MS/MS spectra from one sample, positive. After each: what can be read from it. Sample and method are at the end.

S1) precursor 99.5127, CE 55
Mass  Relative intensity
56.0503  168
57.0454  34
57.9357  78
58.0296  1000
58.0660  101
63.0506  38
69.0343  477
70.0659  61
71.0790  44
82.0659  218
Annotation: Not annotated. The spectrum may be mixed. RT = 15.7 min

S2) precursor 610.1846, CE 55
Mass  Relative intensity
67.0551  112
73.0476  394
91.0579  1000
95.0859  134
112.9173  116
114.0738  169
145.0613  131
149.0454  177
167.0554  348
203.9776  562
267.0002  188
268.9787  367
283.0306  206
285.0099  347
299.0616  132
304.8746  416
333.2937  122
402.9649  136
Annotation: By mass alone: 149.0454 C5H9O5+, 145.0613 C5H9N2O3+, 95.0859 C7H11+. RT = 15.7 min

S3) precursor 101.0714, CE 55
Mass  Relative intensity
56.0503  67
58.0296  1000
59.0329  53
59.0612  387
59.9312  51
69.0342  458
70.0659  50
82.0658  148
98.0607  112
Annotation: Likely formula C4H8N2O ([M+H]+, ion C4H9N2O+). The spectrum may be mixed. RT = 15.7 min.
Fragment ions: 56.0503 = C3H6N+ (loss of CH3NO) | 58.0296 = C2H4NO+ (loss of C2H5N) | 59.0612 = C2H7N2+ (loss of C2H2O)

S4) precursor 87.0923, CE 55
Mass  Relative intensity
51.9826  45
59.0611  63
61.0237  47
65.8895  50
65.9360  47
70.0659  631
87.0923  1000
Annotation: Mass differences fit NH3 to 70.0659, C2H4 to 59.0611. By mass alone: 70.0659 C4H8N+, 59.0611 C2H7N2+. RT = 15.7 min

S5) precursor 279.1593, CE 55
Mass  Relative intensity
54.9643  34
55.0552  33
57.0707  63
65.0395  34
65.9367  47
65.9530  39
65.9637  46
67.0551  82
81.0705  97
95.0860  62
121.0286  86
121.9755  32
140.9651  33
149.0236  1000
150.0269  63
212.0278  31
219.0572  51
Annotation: Likely formula C16H22O4 ([M+H]+, ion C16H23O4+). Class: Benzene and substituted derivatives. RT = 15.7 min.
Structure candidates for C16H22O4 [M+H]+, most likely first: Dibutyl phthalate, CCCCOC(=O)c1ccccc1C(=O)OCCCC 0.30 | Diisobutyl phthalate, CC(C)COC(=O)c1ccccc1C(=O)OCC(C)C 0.08 | other 0.62
Fragment ions: 57.0707 = C4H9+ | 67.0551 = C5H7+ | 81.0705 = C6H9+ | 95.0860 = C7H11+ | 121.0286 = C7H5O2+ | 149.0236 = C8H5O3+

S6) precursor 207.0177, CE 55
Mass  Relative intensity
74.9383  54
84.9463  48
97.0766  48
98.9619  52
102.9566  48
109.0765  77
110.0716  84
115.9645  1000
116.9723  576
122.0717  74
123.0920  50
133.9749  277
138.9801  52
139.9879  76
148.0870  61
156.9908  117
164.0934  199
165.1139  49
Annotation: Reads as nickel adduct ion (NiC7H9N4+). RT = 15.7 min

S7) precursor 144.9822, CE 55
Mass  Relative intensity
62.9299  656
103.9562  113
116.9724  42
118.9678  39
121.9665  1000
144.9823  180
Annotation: Reads as inorganic or metal-containing ion. RT = 15.7 min

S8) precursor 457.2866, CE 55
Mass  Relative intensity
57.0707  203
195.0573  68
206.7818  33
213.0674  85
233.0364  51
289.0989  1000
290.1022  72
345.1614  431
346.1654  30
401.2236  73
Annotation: Likely formula C28H41O3P ([M+H]+, ion C28H42O3P+). RT = 15.9 min

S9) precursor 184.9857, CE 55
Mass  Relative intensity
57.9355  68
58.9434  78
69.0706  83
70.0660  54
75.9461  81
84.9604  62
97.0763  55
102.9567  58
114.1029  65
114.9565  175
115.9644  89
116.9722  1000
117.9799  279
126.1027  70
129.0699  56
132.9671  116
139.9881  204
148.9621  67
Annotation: Reads as inorganic or metal-containing ion. This scan alone may not settle the call. RT = 15.8 min

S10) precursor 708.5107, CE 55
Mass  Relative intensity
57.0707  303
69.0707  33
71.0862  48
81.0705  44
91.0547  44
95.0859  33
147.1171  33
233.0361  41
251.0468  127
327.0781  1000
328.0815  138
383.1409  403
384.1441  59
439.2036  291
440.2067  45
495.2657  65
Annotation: Ion formula probably C44H71NO4P+. RT = 15.8 min

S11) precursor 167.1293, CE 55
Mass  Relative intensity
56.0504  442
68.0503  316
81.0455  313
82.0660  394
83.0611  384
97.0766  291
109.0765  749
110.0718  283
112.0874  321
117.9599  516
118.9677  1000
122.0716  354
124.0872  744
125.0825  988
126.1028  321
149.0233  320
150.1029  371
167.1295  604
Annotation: Ion formula probably C8H15N4+. RT = 15.7 min.
Fragment ions: 56.0504 = C3H6N+ | 68.0503 = C4H6N+ (loss of C4H9N3) | 81.0455 = C4H5N2+ (loss of C4H10N2) | 82.0660 = C5H8N+ (loss of C3H7N3) | 83.0611 = C4H7N2+ (loss of C4H8N2) | 97.0766 = C5H9N2+ (loss of C3H6N2) | 109.0765 = C6H9N2+ (loss of C2H6N2) | 110.0718 = C5H8N3+ (loss of C3H7N) | 112.0874 = C5H10N3+ (loss of C3H5N) | 122.0716 = C6H8N3+ (loss of C2H7N) | 124.0872 = C6H10N3+ (loss of C2H5N) | 125.0825 = C5H9N4+ (loss of C3H6) | 126.1028 = C6H12N3+ (loss of C2H3N) | 150.1029 = C8H12N3+ (loss of NH3) | 167.1295 = C8H15N4+ precursor

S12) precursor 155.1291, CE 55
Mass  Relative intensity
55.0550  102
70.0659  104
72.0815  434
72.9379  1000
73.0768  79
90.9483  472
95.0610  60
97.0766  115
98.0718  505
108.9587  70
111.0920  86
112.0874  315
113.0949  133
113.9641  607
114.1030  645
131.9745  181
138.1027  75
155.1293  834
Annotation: Composition C7H15N4+; not identified further. The spectrum may be mixed. RT = 15.9 min.
Fragment ions: 55.0550 = C4H7+ | 70.0659 = C4H8N+ (loss of C3H7N3) | 72.0815 = C4H10N+ (loss of C3H5N3) | 73.0768 = C3H9N2+ (loss of C4H6N2) | 95.0610 = C5H7N2+ (loss of C2H8N2) | 97.0766 = C5H9N2+ (loss of C2H6N2) | 98.0718 = C4H8N3+ (loss of C3H7N) | 111.0920 = C6H11N2+ (loss of CH4N2) | 112.0874 = C5H10N3+ (loss of C2H5N) | 114.1030 = C5H12N3+ (loss of C2H3N) | 138.1027 = C7H12N3+ (loss of NH3) | 155.1293 = C7H15N4+ precursor

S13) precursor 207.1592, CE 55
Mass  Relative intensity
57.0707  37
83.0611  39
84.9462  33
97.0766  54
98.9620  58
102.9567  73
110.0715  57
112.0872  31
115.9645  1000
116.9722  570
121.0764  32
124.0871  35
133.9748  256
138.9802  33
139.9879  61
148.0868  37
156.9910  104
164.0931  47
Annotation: Ion formula probably C10H23O4+. The call may need more than this one scan. Much of the strong signal is not assigned to this ion. RT = 15.8 min

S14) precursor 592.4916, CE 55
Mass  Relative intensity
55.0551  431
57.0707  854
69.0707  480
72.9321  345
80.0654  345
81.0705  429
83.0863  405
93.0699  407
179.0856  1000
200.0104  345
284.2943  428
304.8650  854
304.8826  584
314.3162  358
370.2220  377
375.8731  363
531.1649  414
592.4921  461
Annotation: Composition C34H67NNaO5+; not identified further. Another ion of the same compound would help confirm this. RT = 15.8 min

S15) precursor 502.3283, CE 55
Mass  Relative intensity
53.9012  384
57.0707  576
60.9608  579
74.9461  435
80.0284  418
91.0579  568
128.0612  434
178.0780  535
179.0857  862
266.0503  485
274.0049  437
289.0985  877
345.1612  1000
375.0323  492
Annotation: Ion formula probably C31H45NNaO3+. Another ion of the same compound would help confirm this. Much of the strong signal is not assigned to this ion. RT = 15.7 min

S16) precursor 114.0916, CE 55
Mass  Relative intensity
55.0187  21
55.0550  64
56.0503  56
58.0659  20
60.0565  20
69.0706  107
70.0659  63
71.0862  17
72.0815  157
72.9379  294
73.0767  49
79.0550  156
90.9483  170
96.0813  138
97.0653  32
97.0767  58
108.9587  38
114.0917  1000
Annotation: Composition C6H12NO+; not identified further. The spectrum may be mixed. RT = 15.9 min.
Fragment ions: 55.0187 = C3H3O+ (loss of C3H9N) | 55.0550 = C4H7+ (loss of C2H5NO) | 56.0503 = C3H6N+ (loss of C3H6O) | 58.0659 = C3H8N+ (loss of C3H4O) | 69.0706 = C5H9+ (loss of CH3NO) | 70.0659 = C4H8N+ (loss of C2H4O) | 71.0862 = C5H11+ (loss of HNCO) | 72.0815 = C4H10N+ (loss of C2H2O) | 79.0550 = C6H7+ (loss of H2O + NH3) | 96.0813 = C6H10N+ (loss of H2O) | 97.0653 = C6H9O+ (loss of NH3) | 114.0917 = C6H12NO+ precursor

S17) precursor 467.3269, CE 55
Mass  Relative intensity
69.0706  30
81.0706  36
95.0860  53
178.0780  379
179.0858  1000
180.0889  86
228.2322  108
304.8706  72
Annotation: Likely formula C29H39NO3 ([M+NH4]+, ion C29H43N2O3+). Class: Fluorenes. Another ion of the same compound would help confirm this. RT = 15.9 min.
Fragment ions: 95.0860 = C7H11+ | 178.0780 = C14H10+• | 179.0858 = C14H11+

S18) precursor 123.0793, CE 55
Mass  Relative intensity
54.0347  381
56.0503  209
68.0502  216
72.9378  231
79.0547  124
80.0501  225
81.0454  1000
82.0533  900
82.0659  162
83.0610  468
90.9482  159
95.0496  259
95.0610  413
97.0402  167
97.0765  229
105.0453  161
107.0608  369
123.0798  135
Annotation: Mass differences fit C2H4 to 95.0496. By mass alone: 107.0608 C6H7N2+, 95.0610 C5H7N2+, 95.0496 C6H7O+, 83.0610 C4H7N2+, 82.0659 C5H8N+, 81.0454 C4H5N2+, 80.0501 C5H6N+, 79.0547 C6H7+, 68.0502 C4H6N+. RT = 15.7 min

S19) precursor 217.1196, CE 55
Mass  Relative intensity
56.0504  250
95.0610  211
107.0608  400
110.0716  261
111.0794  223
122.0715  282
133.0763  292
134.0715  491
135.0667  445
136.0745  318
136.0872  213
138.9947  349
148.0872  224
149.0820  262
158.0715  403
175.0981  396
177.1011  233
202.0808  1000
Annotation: Composition C10H13N6+; not identified further. Another ion of the same compound would help confirm this. RT = 15.8 min.
Fragment ions: 56.0504 = C3H6N+ | 95.0610 = C5H7N2+ | 107.0608 = C6H7N2+ | 110.0716 = C5H8N3+ | 122.0715 = C6H8N3+ (loss of C4H5N3) | 133.0763 = C8H9N2+ (loss of C2H4N4) | 134.0715 = C7H8N3+ (loss of C3H5N3) | 135.0667 = C6H7N4+ (loss of C4H6N2) | 136.0745 = C6H8N4+• | 136.0872 = C7H10N3+ (loss of C3H3N3) | 148.0872 = C8H10N3+ (loss of C2H3N3) | 149.0820 = C7H9N4+ (loss of C3H4N2) | 158.0715 = C9H8N3+ (loss of CH5N3) | 175.0981 = C9H11N4+ (loss of CH2N2) | 177.1011 = C8H11N5+•

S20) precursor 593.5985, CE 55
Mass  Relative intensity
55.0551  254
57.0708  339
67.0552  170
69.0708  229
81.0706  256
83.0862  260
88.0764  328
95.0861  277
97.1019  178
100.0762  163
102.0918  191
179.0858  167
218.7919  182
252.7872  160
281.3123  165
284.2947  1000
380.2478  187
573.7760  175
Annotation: Ion formula probably C38H77N2O2+. RT = 15.7 min

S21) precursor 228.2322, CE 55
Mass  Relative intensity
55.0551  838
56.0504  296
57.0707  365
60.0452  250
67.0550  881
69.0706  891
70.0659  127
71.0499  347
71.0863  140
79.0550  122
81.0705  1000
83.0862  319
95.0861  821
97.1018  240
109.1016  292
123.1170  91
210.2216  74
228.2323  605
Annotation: Likely formula C14H29NO ([M+H]+, ion C14H30NO+). RT = 15.9 min.
Fragment ions: 55.0551 = C4H7+ | 56.0504 = C3H6N+ | 57.0707 = C4H9+ | 60.0452 = C2H6NO+ | 67.0550 = C5H7+ | 69.0706 = C5H9+ | 70.0659 = C4H8N+ | 71.0499 = C4H7O+ | 71.0863 = C5H11+ | 79.0550 = C6H7+ | 81.0705 = C6H9+ | 83.0862 = C6H11+ | 95.0861 = C7H11+ | 97.1018 = C7H13+ | 109.1016 = C8H13+ | 123.1170 = C9H15+ | 228.2323 = C14H30NO+ precursor

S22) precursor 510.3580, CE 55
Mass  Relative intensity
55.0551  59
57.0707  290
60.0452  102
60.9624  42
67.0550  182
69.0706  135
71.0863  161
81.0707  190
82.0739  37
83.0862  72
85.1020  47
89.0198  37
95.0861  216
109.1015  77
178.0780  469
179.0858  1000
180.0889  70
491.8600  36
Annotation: Likely formula C32H47NO4 ([M+H]+, ion C32H48NO4+). Class: Fluorenes. RT = 15.9 min.
Fragment ions: 55.0551 = C4H7+ | 57.0707 = C4H9+ | 60.0452 = C2H6NO+ | 67.0550 = C5H7+ | 69.0706 = C5H9+ | 71.0863 = C5H11+ | 81.0707 = C6H9+ | 83.0862 = C6H11+ | 85.1020 = C6H13+ | 95.0861 = C7H11+ | 109.1015 = C8H13+ | 178.0780 = C14H10+• | 179.0858 = C14H11+

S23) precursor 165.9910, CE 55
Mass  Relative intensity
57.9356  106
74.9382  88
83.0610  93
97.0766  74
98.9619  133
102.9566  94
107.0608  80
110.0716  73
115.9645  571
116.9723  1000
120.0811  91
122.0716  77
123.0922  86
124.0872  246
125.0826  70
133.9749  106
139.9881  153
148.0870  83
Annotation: No confident match or formula. RT = 15.7 min

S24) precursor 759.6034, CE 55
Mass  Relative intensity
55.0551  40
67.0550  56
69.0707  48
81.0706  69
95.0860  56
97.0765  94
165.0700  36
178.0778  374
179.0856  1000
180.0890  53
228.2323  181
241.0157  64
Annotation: By mass alone: 97.0765 C5H9N2+, 95.0860 C7H11+, 81.0706 C6H9+, 67.0550 C5H7+. RT = 15.8 min

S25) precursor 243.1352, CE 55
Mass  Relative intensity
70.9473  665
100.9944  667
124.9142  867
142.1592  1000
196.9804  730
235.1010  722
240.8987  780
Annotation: Composition C12H15N6+; not identified further. Another ion of the same compound would help confirm this. Much of the strong signal is not assigned to this ion. RT = 15.6 min

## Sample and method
Species: Bacteroides fragilis
Acquired on: Thermo Q-Exactive HF
Run details: treatment: 13C-labelled inulin tracer; method: Fmoc-derivatization-LC-HRMS; time: 24 h; strain: ATCC 25285; material: microbial cells
Dataset: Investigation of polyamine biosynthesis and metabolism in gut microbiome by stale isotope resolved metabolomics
